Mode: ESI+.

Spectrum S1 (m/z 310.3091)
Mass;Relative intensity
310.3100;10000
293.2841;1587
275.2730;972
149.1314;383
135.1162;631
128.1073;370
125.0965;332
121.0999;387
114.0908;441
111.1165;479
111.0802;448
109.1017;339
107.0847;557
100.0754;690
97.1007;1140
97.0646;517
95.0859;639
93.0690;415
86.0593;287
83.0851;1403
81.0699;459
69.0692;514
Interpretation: Likely formula C20H39NO ([M+H]+, ion C20H40NO+). Confidence 0.83. RT 16.3 min.
Assigned peaks: 69.0692 = C5H9+; 81.0699 = C6H9+; 83.0851 = C6H11+; 86.0593 = C4H8NO+; 93.0690 = C7H9+; 95.0859 = C7H11+; 97.0646 = C6H9O+; 97.1007 = C7H13+; 100.0754 = C5H10NO+; 107.0847 = C8H11+; 109.1017 = C8H13+; 111.0802 = C7H11O+ (loss of C13H29N); 111.1165 = C8H15+ (loss of C12H25NO); 114.0908 = C6H12NO+ (loss of C14H28); 121.0999 = C9H13+ (loss of C11H27NO); 125.0965 = C8H13O+ (loss of C12H27N); 128.1073 = C7H14NO+ (loss of C13H26); 135.1162 = C10H15+ (loss of C10H25NO); 149.1314 = C11H17+ (loss of C9H23NO); 275.2730 = C20H35+ (loss of H2O + NH3); 293.2841 = C20H37O+ (loss of NH3); 310.3100 = precursor

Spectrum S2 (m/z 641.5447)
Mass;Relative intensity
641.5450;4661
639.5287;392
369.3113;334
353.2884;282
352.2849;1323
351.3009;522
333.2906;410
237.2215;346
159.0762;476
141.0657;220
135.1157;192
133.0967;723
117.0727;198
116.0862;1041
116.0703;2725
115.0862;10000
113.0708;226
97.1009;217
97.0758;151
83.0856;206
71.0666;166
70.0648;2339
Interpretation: Likely formula C37H72N2O6 ([M+H]+, ion C37H73N2O6+). Class: Carboxylic acids and derivatives. Confidence 0.83. RT 21.2 min.
Assigned peaks: 70.0648 = C4H8N+; 115.0862 = C5H11N2O+; 116.0703 = C5H10NO2+; 133.0967 = C5H13N2O2+; 159.0762 = C6H11N2O3+; 333.2906 = C21H37N2O+; 351.3009 = C21H39N2O2+; 352.2849 = C21H38NO3+; 641.5450 = precursor

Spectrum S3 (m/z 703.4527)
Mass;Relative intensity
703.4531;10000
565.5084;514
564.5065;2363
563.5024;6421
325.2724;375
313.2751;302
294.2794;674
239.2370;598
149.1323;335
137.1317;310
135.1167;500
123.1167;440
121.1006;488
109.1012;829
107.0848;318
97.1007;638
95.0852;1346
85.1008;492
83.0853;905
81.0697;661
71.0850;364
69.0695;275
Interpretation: Tentative composition C42H64NaO7+. Another ion of the same compound would help confirm this. RT 20.0 min.

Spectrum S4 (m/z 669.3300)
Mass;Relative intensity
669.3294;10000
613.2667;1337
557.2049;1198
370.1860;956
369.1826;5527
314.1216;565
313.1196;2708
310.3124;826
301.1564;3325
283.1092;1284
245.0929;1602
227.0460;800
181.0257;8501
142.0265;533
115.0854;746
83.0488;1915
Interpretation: Tentative composition C34H55O9P2+. Confidence 0.57. RT 16.4 min.
Assigned peaks: 83.0488 = C5H7O+; 181.0257 = C5H10O5P+; 227.0460 = C10H12O4P+; 245.0929 = C11H18O4P+; 283.1092 = C14H20O4P+; 313.1196 = C15H22O5P+; 369.1826 = C19H30O5P+; 557.2049 = C26H39O9P2+ (loss of C8H16); 613.2667 = C30H47O9P2+ (loss of C4H8); 669.3294 = precursor

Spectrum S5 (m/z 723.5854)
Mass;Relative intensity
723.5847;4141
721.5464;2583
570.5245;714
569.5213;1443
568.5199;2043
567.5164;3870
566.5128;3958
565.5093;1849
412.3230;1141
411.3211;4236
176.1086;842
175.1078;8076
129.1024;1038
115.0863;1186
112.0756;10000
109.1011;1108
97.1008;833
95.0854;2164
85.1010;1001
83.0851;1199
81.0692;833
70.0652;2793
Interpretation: Tentative composition C42H79N2O7+. Confidence 0.70. RT 20.2 min.
Assigned peaks: 70.0652 = C4H8N+; 81.0692 = C6H9+; 83.0851 = C6H11+; 85.1010 = C6H13+; 95.0854 = C7H11+; 97.1008 = C7H13+; 109.1011 = C8H13+; 112.0756 = C6H10NO+; 115.0863 = C5H11N2O+; 129.1024 = C6H13N2O+; 175.1078 = C7H15N2O3+; 411.3211 = C23H43N2O4+; 566.5128 = C35H68NO4+ (loss of C7H11NO3); 567.5164 = C39H67O2+ (loss of C3H12N2O5); 569.5213 = C34H69N2O4+ (loss of C8H10O3); 723.5847 = precursor

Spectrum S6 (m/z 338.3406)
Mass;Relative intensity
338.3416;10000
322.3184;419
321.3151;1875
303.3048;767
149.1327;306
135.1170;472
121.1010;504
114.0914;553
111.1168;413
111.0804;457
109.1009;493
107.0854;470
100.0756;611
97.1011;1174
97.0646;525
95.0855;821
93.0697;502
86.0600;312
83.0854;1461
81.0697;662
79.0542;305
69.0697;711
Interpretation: Likely formula C22H43NO ([M+H]+, ion C22H44NO+). Class: Fatty Acyls. Confidence 0.96. RT 17.9 min.
Assigned peaks: 69.0697 = C5H9+; 79.0542 = C6H7+; 81.0697 = C6H9+; 83.0854 = C6H11+; 86.0600 = C4H8NO+; 93.0697 = C7H9+; 95.0855 = C7H11+; 97.0646 = C6H9O+; 97.1011 = C7H13+; 100.0756 = C5H10NO+; 107.0854 = C8H11+; 109.1009 = C8H13+; 111.0804 = C7H11O+; 111.1168 = C8H15+; 114.0914 = C6H12NO+; 121.1010 = C9H13+; 135.1170 = C10H15+; 149.1327 = C11H17+ (loss of C11H27NO); 303.3048 = C22H39+ (loss of H2O + NH3); 321.3151 = C22H41O+ (loss of NH3); 338.3416 = precursor

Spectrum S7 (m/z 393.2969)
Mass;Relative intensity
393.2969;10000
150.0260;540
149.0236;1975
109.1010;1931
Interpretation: Tentative composition C22H42NaO4+. RT 17.6 min.

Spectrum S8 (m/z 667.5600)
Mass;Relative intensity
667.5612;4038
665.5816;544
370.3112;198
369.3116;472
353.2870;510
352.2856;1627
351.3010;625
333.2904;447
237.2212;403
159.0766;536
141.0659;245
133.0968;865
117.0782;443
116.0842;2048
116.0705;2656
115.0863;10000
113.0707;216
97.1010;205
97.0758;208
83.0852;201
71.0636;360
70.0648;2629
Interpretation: Likely formula C39H74N2O6 ([M+H]+, ion C39H75N2O6+). Class: Carboxylic acids and derivatives. Confidence 0.87. RT 21.4 min.
Candidates for C39H74N2O6 [M+H]+, with the chance of each: CCCCCCC=CCCCCCCCC(O)CC(=O)OC(CCCCCCCCCCCCC)CC(=O)NC(CCCN)C(=O)O (in silico) 0.11; none of these 0.89
Assigned peaks: 70.0648 = C4H8N+; 115.0863 = C5H11N2O+; 116.0705 = C5H10NO2+; 133.0968 = C5H13N2O2+; 159.0766 = C6H11N2O3+; 237.2212 = C16H29O+; 333.2904 = C21H37N2O+; 351.3010 = C21H39N2O2+; 352.2856 = C21H38NO3+; 369.3116 = C21H41N2O3+; 667.5612 = precursor

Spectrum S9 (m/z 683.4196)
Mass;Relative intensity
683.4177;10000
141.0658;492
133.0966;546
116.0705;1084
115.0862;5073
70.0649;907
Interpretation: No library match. No confident formula. Small ions: 133.0966 C5H13N2O2+, 116.0705 C5H10NO2+, 115.0862 C5H11N2O+, 70.0649 C4H8N+. RT 21.4 min.

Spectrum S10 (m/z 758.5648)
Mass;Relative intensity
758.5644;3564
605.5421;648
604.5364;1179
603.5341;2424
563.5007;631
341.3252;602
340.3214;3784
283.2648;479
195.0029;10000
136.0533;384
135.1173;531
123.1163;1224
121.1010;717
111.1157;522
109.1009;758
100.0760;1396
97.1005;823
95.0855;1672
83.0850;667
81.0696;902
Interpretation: Tentative composition C42H81NO8P+. A better scan would help confirm this. Confidence 0.60. RT 19.9 min.
Assigned peaks: 81.0696 = C6H9+; 83.0850 = C6H11+; 95.0855 = C7H11+; 97.1005 = C7H13+; 100.0760 = C5H10NO+; 109.1009 = C8H13+; 111.1157 = C8H15+; 121.1010 = C9H13+; 123.1163 = C9H15+; 135.1173 = C10H15+; 340.3214 = C21H42NO2+; 563.5007 = C36H67O4+ (loss of C6H14NO4P); 603.5341 = C39H71O4+ (loss of C3H10NO4P); 758.5644 = precursor

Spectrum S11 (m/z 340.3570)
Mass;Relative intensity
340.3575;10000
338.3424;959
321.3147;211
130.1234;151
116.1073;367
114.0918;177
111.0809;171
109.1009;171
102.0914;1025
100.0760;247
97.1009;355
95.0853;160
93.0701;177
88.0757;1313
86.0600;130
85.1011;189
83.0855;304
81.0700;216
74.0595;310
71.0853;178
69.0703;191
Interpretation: Likely Docosanamide, CCCCCCCCCCCCCCCCCCCCCC(N)=O or a close isomer (C22H45NO, [M+H]+). Class: Fatty Acyls. Confidence 0.70. RT 19.0 min.
Candidates for C22H45NO [M+H]+, with the chance of each: Docosanamide, CCCCCCCCCCCCCCCCCCCCCC(N)=O 0.70; none of these 0.30
Assigned peaks: 69.0703 = C5H9+; 71.0853 = C5H11+; 74.0595 = C3H8NO+; 81.0700 = C6H9+; 83.0855 = C6H11+; 85.1011 = C6H13+; 86.0600 = C4H8NO+; 88.0757 = C4H10NO+; 93.0701 = C7H9+; 95.0853 = C7H11+; 97.1009 = C7H13+; 100.0760 = C5H10NO+; 102.0914 = C5H12NO+; 109.1009 = C8H13+; 111.0809 = C7H11O+; 114.0918 = C6H12NO+; 116.1073 = C6H14NO+; 130.1234 = C7H16NO+; 340.3575 = precursor

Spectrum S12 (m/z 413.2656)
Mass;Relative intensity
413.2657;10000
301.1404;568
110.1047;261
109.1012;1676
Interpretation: Tentative composition C24H38NaO4+. Confidence 0.59. RT 17.6 min.
Assigned peaks: 109.1012 = C8H13+; 301.1404 = C16H22NaO4+ (loss of C8H16); 413.2657 = precursor

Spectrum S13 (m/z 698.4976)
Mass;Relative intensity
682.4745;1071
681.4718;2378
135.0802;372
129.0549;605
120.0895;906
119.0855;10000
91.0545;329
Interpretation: Likely formula C42H64O7 ([M+NH4]+, ion C42H68NO7+). Confidence 0.72. RT 19.9 min.
Candidates for C42H64O7 [M+NH4]+, with the chance of each: CCCCCCCCCCCCCCCCCC(=O)OCC(O)C1OC(c2ccc(C)c(C)c2)OC2COC(c3ccc(C)c(C)c3)OC21 0.33; none of these 0.67
Assigned peaks: 119.0855 = C9H11+; 129.0549 = C6H9O3+; 681.4718 = C42H65O7+ (loss of NH3)

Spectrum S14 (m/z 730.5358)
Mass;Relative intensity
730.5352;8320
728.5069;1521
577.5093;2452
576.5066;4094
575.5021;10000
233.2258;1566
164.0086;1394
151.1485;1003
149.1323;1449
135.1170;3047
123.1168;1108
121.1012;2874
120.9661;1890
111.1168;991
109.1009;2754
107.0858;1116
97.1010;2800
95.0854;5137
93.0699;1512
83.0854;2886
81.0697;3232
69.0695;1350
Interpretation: Tentative composition C40H77NO8P+. RT 17.2 min.
Assigned peaks: 69.0695 = C5H9+; 81.0697 = C6H9+; 83.0854 = C6H11+; 93.0699 = C7H9+; 95.0854 = C7H11+; 97.1010 = C7H13+; 107.0858 = C8H11+; 109.1009 = C8H13+; 111.1168 = C8H15+; 121.1012 = C9H13+; 123.1168 = C9H15+; 135.1170 = C10H15+; 149.1323 = C11H17+; 151.1485 = C11H19+; 233.2258 = C17H29+; 575.5021 = C37H67O4+ (loss of C3H10NO4P); 730.5352 = precursor

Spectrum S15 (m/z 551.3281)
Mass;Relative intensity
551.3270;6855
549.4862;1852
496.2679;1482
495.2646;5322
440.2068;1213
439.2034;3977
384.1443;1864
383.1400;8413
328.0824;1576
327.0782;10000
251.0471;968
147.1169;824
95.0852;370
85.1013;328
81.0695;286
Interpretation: [M+H]+ of C34H47O4P; best candidate, uncertain: bis(2,4-ditert-butylphenyl) phenyl phosphate, CC(C)(C)c1ccc(OP(=O)(Oc2ccccc2)Oc2ccc(C(C)(C)C)cc2C(C)(C)C)c(C(C)(C)C)c1. Class: Organic phosphoric acids and derivatives. Confidence 0.68. RT 19.2 min.
Candidates for C34H47O4P [M+H]+, with the chance of each: bis(2,4-ditert-butylphenyl) phenyl phosphate, CC(C)(C)c1ccc(OP(=O)(Oc2ccccc2)Oc2ccc(C(C)(C)C)cc2C(C)(C)C)c(C(C)(C)C)c1 0.68; none of these 0.32
Assigned peaks: 147.1169 = C11H15+; 327.0782 = C18H16O4P+; 383.1400 = C22H24O4P+ (loss of C12H24); 439.2034 = C26H32O4P+ (loss of C8H16); 495.2646 = C30H40O4P+ (loss of C4H8); 551.3270 = precursor

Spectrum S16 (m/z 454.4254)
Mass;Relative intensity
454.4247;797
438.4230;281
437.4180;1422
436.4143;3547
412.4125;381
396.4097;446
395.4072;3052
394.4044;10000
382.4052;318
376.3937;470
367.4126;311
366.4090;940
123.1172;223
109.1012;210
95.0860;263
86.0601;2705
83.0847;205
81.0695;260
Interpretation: Likely formula C28H55NO3 ([M+H]+, ion C28H56NO3+). Confidence 0.89. RT 19.6 min.
Candidates for C28H55NO3 [M+H]+, with the chance of each: CCCCCCCCCCCCCCCCCCCCCCCC(=O)C(CO)NC(C)=O (in silico) 0.12; none of these 0.88
Assigned peaks: 86.0601 = C4H8NO+; 366.4090 = C25H52N+ (loss of C3H4O3); 376.3937 = C26H50N+ (loss of C2H6O3); 394.4044 = C26H52NO+ (loss of C2H4O2); 436.4143 = C28H54NO2+ (loss of H2O); 454.4247 = precursor

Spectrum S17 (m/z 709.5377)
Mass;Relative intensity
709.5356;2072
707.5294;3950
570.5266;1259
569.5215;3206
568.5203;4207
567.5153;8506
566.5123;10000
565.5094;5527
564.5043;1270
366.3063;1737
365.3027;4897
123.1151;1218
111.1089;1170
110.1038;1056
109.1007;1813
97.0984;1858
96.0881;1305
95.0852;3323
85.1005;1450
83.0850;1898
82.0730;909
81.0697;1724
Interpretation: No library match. No confident formula. Small ions: 109.1007 C8H13+, 95.0852 C7H11+, 85.1005 C6H13+, 83.0850 C6H11+, 81.0697 C6H9+. RT 17.3 min.

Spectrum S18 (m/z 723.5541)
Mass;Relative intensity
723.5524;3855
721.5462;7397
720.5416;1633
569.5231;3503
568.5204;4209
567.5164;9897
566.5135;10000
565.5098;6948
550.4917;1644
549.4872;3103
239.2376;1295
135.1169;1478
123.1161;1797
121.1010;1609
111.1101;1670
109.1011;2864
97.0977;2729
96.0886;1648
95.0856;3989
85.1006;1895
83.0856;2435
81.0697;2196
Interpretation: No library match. No confident formula. Small ions: 135.1169 C10H15+, 123.1161 C9H15+, 121.1010 C9H13+, 109.1011 C8H13+, 95.0856 C7H11+, 85.1006 C6H13+, 83.0856 C6H11+, 81.0697 C6H9+. RT 19.3 min.

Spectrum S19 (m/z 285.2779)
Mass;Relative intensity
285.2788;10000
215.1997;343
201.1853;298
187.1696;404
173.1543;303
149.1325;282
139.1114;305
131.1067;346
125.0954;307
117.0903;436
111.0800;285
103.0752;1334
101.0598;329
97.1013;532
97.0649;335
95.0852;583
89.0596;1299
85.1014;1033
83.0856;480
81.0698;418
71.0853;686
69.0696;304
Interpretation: [M+H]+ of C18H36O2; a weak lead is stearic acid, CCCCCCCCCCCCCCCCCC(=O)O or something close to it. Class: Fatty Acyls. Confidence 0.54. RT 17.1 min.
Candidates for C18H36O2 [M+H]+, with the chance of each: stearic acid, CCCCCCCCCCCCCCCCCC(=O)O 0.54; 7,15-dimethylhexadecanoic acid, CC(C)CCCCCCCC(C)CCCCCC(=O)O 0.03; 10,15-dimethylhexadecanoic acid, CC(C)CCCCC(C)CCCCCCCCC(=O)O 0.03; none of these 0.40
Assigned peaks: 69.0696 = C5H9+; 71.0853 = C5H11+; 81.0698 = C6H9+; 83.0856 = C6H11+; 85.1014 = C6H13+; 95.0852 = C7H11+ (loss of C11H26O2); 97.0649 = C6H9O+ (loss of C12H28O); 97.1013 = C7H13+ (loss of C11H24O2); 101.0598 = C5H9O2+ (loss of C13H28); 103.0752 = C5H11O2+ (loss of C13H26); 111.0800 = C7H11O+ (loss of C11H26O); 117.0903 = C6H13O2+ (loss of C12H24); 125.0954 = C8H13O+ (loss of C10H24O); 131.1067 = C7H15O2+ (loss of C11H22); 139.1114 = C9H15O+ (loss of C9H22O); 149.1325 = C11H17+ (loss of C7H20O2); 173.1543 = C10H21O2+ (loss of C8H16); 187.1696 = C11H23O2+ (loss of C7H14); 201.1853 = C12H25O2+ (loss of C6H12); 215.1997 = C13H27O2+ (loss of C5H10); 285.2788 = precursor

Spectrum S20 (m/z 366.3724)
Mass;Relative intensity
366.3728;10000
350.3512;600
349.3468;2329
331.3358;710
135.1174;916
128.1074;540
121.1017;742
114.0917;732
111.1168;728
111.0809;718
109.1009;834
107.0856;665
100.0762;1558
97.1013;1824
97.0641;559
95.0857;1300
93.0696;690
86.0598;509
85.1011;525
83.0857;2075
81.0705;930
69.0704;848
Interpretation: Likely formula C24H47NO ([M+H]+, ion C24H48NO+). Class: Fatty Acyls. Confidence 0.93. RT 19.0 min.
Assigned peaks: 69.0704 = C5H9+; 81.0705 = C6H9+; 83.0857 = C6H11+; 85.1011 = C6H13+; 86.0598 = C4H8NO+; 93.0696 = C7H9+; 95.0857 = C7H11+; 97.0641 = C6H9O+; 97.1013 = C7H13+; 100.0762 = C5H10NO+; 107.0856 = C8H11+; 109.1009 = C8H13+; 111.0809 = C7H11O+; 111.1168 = C8H15+; 114.0917 = C6H12NO+; 121.1017 = C9H13+; 128.1074 = C7H14NO+; 135.1174 = C10H15+; 331.3358 = C24H43+ (loss of H2O + NH3); 349.3468 = C24H45O+ (loss of NH3); 366.3728 = precursor

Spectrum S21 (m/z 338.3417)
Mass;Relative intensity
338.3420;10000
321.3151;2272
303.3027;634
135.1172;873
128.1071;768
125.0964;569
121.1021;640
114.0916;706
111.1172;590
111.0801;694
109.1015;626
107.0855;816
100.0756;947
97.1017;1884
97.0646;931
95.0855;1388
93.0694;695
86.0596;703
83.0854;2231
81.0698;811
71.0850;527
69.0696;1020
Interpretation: Likely formula C22H43NO ([M+H]+, ion C22H44NO+). Class: Fatty Acyls. Confidence 0.93. RT 19.4 min.
Assigned peaks: 69.0696 = C5H9+; 71.0850 = C5H11+; 81.0698 = C6H9+; 83.0854 = C6H11+; 86.0596 = C4H8NO+; 93.0694 = C7H9+; 95.0855 = C7H11+; 97.0646 = C6H9O+; 97.1017 = C7H13+; 100.0756 = C5H10NO+; 107.0855 = C8H11+; 109.1015 = C8H13+; 111.0801 = C7H11O+; 111.1172 = C8H15+; 114.0916 = C6H12NO+; 125.0964 = C8H13O+; 128.1071 = C7H14NO+; 135.1172 = C10H15+; 303.3027 = C22H39+ (loss of H2O + NH3); 321.3151 = C22H41O+ (loss of NH3); 338.3420 = precursor

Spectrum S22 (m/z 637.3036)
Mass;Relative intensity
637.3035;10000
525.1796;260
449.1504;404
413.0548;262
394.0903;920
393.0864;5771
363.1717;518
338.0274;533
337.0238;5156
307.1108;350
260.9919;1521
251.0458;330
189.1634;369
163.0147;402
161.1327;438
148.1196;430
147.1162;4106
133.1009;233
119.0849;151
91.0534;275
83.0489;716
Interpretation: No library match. No confident formula. Small ions: 161.1327 C12H17+, 147.1162 C11H15+. RT 16.7 min.

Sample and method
Organism: Burkholderia cenocepacia
Mass spectrometer: impact II
Preparation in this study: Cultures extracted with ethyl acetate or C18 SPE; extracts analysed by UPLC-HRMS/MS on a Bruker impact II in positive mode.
This injection: medium: M9 minimal medium; extract: ethyl acetate; method: positive mode, impact II; strain: J2315; genotype: wild type
Data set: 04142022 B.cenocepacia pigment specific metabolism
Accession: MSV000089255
